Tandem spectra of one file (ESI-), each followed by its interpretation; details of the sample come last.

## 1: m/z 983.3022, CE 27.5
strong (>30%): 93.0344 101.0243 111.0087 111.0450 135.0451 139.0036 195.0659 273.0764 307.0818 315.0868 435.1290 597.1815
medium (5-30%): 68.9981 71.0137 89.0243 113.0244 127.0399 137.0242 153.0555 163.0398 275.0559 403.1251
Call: Low-mass fragments fit 111.0087 C5H3O3-, 101.0243 C4H5O3-, 93.0344 C6H5O-. Often a marker: 93.0344 (phenolate); isomers are possible. No formula scored well. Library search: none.

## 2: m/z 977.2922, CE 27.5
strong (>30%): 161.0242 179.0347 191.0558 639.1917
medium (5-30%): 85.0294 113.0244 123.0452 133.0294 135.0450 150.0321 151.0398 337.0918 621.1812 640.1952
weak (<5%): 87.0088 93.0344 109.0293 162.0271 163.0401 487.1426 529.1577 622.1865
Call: Low-mass fragments fit 123.0452 C7H7O2-, 113.0244 C5H5O3-, 85.0294 C4H5O2-. No formula scored well. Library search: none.

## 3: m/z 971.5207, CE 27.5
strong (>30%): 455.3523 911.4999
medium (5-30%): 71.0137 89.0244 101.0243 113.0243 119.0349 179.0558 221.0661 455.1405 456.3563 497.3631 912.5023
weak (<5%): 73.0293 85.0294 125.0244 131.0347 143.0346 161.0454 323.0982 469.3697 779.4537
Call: Losses from the precursor: C2H4O2 to 911.4999. Ion formula probably C49H79O19-.

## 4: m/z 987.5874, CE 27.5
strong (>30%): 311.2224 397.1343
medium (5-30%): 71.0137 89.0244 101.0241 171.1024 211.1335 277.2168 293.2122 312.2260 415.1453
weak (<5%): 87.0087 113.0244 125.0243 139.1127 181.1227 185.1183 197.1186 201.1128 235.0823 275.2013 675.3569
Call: Low-mass fragments fit 101.0241 C4H5O3-, 89.0244 C3H5O3-, 71.0137 C3H3O2-. No formula scored well. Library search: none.

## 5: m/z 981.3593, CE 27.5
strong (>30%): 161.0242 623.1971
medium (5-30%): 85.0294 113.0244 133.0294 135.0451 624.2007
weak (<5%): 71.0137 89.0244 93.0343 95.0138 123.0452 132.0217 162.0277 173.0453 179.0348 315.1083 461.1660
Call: Low-mass fragments fit 113.0244 C5H5O3-, 85.0294 C4H5O2-. No formula scored well. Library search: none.

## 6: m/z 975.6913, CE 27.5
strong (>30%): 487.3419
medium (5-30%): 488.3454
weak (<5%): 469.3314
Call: The ion is C60H95O10-.

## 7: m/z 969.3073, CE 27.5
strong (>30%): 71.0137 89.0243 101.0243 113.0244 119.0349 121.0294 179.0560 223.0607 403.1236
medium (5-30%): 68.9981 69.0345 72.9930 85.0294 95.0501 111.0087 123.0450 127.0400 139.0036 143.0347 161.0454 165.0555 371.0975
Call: Low-mass fragments fit 101.0243 C4H5O3-, 89.0243 C3H5O3-, 71.0137 C3H3O2-. Often a marker: 89.0243 (lactate); isomers are possible. No formula scored well. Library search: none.

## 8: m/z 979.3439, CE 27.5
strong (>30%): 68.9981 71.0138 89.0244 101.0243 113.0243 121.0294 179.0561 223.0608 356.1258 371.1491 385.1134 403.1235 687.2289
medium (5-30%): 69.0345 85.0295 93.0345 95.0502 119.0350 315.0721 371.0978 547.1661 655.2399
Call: Losses from the precursor: C12H20O10 to 655.2399. Low-mass fragments fit 121.0294 C7H5O2-, 101.0243 C4H5O3-, 71.0138 C3H3O2-. No formula scored well. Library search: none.

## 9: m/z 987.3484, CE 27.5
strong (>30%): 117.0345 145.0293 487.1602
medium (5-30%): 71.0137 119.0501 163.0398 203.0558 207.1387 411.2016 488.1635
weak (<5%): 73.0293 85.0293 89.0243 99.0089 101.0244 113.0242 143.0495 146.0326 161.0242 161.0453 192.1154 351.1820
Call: Low-mass fragments fit 119.0501 C8H7O-, 71.0137 C3H3O2-. No formula scored well. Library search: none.

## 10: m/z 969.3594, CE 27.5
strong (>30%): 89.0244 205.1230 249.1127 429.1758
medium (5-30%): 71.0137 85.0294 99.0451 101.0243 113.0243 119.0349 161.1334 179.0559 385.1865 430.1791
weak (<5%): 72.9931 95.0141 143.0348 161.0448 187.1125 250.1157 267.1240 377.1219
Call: Low-mass fragments fit 101.0243 C4H5O3-, 89.0244 C3H5O3-, 71.0137 C3H3O2-. Often a marker: 89.0244 (lactate); isomers are possible. No formula scored well. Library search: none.

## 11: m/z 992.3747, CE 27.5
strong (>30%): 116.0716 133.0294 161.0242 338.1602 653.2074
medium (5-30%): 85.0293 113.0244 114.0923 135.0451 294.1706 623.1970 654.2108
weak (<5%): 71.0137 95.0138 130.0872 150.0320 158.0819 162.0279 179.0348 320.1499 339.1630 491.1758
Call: Low-mass fragments fit 116.0716 C5H10NO2-, 114.0923 C6H12NO-, 113.0244 C5H5O3-. No formula scored well. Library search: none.

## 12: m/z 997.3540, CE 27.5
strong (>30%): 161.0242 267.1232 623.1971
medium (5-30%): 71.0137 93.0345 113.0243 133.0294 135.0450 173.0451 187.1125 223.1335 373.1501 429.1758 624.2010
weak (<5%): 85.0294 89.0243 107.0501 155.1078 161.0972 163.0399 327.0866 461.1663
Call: Low-mass fragments fit 113.0243 C5H5O3-, 93.0345 C6H5O-, 71.0137 C3H3O2-. No formula scored well. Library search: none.

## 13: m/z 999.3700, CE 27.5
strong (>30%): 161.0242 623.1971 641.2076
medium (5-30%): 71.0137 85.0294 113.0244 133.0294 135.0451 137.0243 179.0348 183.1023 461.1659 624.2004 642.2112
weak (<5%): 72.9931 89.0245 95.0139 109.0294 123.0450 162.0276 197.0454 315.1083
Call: Low-mass fragments fit 137.0243 C7H5O3-, 113.0244 C5H5O3-, 85.0294 C4H5O2-. Often a marker: 137.0243 (hydroxybenzoate), 113.0244 (hexuronic acid or hexose fragment); isomers are possible. No formula scored well. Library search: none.

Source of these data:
Source given for the study: Osmanthus fragrans
Mass spectrometer: Q Exactive
Study: Reference metabolome of Osmanthus fragrans, several tissues, redundant spectra removed
